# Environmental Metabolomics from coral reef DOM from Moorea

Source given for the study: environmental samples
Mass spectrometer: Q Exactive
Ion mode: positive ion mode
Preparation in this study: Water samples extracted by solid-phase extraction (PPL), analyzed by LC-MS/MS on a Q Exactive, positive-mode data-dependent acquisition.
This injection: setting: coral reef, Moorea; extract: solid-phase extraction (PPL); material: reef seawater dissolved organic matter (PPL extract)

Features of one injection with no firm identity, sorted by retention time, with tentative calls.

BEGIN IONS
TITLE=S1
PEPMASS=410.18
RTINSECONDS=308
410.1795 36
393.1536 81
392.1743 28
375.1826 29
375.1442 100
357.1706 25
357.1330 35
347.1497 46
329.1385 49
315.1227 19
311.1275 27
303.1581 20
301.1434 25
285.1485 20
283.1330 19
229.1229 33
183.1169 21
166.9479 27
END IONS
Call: No formula scored well. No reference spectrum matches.

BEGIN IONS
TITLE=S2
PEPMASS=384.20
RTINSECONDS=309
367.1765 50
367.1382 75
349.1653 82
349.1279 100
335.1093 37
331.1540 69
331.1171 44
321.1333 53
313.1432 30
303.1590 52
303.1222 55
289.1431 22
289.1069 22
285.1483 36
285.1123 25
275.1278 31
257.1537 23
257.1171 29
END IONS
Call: No formula scored well. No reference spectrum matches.

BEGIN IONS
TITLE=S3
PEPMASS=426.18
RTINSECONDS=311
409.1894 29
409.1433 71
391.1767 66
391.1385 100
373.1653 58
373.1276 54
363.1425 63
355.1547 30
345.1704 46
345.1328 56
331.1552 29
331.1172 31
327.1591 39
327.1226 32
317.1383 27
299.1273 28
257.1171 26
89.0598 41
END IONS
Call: Small ions: 89.0598 C4H9O2+. No formula scored well. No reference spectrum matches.

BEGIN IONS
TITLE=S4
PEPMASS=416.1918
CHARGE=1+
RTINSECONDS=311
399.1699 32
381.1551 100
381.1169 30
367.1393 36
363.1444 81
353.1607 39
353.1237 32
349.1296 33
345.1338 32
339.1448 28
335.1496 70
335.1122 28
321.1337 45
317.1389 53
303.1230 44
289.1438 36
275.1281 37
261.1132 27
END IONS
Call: No formula scored well. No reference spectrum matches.

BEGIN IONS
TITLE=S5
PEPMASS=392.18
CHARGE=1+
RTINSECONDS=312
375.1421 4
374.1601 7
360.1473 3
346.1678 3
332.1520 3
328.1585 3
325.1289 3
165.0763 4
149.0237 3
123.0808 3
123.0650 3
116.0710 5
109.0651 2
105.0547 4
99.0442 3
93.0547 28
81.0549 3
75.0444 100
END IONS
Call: Small ions: 93.0547 C3H9O3+, 75.0444 C3H7O2+. No formula scored well. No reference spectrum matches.

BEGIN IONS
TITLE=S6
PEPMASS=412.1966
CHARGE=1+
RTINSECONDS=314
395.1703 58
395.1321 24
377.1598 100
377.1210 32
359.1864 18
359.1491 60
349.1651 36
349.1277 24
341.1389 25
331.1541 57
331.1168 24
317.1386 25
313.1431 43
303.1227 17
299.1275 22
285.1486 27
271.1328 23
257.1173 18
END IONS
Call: No formula scored well. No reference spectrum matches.

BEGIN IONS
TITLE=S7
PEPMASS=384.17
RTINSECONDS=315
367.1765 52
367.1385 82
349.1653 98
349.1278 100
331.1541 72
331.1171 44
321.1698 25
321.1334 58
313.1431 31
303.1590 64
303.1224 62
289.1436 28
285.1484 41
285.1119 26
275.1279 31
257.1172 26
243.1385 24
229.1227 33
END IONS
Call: Reads as metal adduct ion.

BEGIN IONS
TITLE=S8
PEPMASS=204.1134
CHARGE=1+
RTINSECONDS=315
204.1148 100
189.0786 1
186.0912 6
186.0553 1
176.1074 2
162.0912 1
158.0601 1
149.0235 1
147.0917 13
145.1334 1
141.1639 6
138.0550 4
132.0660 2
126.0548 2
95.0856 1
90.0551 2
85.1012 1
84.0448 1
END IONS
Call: Small ions: 147.0917 C9H11N2+, 95.0856 C7H11+, 85.1012 C6H13+, 84.0448 C4H6NO+. No formula scored well. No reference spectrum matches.
